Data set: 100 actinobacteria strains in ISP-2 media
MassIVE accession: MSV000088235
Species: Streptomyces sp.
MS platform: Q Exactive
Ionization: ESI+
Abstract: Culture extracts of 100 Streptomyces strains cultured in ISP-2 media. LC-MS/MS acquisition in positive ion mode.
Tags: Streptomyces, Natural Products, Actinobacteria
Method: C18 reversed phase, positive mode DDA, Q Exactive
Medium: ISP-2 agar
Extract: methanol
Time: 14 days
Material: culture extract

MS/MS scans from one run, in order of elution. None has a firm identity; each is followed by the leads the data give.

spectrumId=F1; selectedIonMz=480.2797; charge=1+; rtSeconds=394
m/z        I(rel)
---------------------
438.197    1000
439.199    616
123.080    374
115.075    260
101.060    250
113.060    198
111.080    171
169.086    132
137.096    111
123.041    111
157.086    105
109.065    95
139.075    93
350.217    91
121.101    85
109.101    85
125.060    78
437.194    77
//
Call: Low-mass fragments fit 121.101 C9H13+, 109.101 C8H13+. No formula scored well. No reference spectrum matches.

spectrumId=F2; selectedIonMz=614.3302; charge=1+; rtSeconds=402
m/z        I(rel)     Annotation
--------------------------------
311.258    1000       C19H35O3+
512.277    307        C26H43NO7P+
530.288    190        C26H45NO8P+ (CH8O4 lost)
188.092    177        C8H14NO4+
220.037    148        C7H11NO5P+
312.262    130
140.071    106        C7H10NO2+
152.070    102        C8H10NO2+
122.060    79         C7H8NO+
123.080    65
513.281    63
294.073    45         C10H17NO7P+
123.041    43
206.102    37
170.081    37
531.290    37
134.060    35
113.060    34
//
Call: C27H53NO12P+; most likely C27H52NO12P as [M+H]+. No structure assigned. Likely class: Glycerophospholipids. (p = 0.89).
Structure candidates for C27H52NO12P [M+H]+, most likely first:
  0.13 CCCCCCC=CCCCCCCCC(=O)OCC(O)COP(=O)(O)OCCNCC1(O)OCC(O)C(O)C1O (in silico)
  0.06 CCCCCCC=CCCCCCCCC(=O)OC(CO)COP(=O)(O)OCCNCC1(O)OCC(O)C(O)C1O (in silico)
  0.81 none of these

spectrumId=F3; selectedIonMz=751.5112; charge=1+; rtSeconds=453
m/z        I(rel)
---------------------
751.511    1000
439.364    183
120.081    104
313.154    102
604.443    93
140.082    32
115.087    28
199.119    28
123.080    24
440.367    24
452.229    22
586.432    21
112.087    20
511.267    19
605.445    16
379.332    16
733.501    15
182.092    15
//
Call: Low-mass fragments fit 140.082 C6H10N3O+, 120.081 C8H10N+, 115.087 C5H11N2O+, 112.087 C5H10N3+. Possible markers: 120.081 (phenylalanine immonium). Tentative formulas, best first: C42H67N6O6+ (100% of fragment height). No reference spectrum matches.

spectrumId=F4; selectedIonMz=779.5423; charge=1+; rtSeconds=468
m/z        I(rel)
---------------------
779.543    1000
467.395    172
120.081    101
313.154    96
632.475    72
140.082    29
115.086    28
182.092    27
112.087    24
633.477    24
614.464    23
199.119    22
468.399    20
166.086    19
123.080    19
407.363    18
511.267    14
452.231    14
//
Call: Low-mass fragments fit 140.082 C6H10N3O+, 120.081 C8H10N+, 115.086 C5H11N2O+, 112.087 C5H10N3+. Possible markers: 120.081 (phenylalanine immonium). No formula scored well. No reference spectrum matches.

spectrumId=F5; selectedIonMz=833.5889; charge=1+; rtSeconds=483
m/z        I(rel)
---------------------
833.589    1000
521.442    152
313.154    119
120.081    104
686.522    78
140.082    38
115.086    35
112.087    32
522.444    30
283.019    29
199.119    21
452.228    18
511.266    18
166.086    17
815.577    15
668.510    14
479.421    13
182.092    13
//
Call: Precursor loses H2O to 815.577. Low-mass fragments fit 140.082 C6H10N3O+, 120.081 C8H10N+, 115.086 C5H11N2O+, 112.087 C5H10N3+. Possible markers: 120.081 (phenylalanine immonium). No formula scored well. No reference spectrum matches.

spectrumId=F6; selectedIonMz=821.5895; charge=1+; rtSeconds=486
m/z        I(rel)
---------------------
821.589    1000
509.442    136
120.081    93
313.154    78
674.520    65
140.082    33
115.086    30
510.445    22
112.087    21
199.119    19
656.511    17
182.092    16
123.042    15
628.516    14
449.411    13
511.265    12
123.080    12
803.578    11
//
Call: Low-mass fragments fit 140.082 C6H10N3O+, 120.081 C8H10N+, 115.086 C5H11N2O+. Possible markers: 120.081 (phenylalanine immonium). No formula scored well. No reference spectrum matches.

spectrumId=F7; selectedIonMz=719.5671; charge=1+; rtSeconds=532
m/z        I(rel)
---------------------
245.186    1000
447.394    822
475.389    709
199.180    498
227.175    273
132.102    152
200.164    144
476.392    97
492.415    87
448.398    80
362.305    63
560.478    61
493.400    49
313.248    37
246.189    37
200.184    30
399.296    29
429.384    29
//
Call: Tentative formulas, best first: C39H80N2O7P+ (95% of fragment height). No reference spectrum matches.

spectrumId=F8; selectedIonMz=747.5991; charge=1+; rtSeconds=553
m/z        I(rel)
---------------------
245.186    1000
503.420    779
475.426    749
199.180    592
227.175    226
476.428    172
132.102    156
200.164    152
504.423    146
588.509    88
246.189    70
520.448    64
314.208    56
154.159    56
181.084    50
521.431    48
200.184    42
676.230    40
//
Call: Low-mass fragments fit 154.159 C10H20N+. Tentative formulas, best first: C43H79N4O6+ (87% of fragment height). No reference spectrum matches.
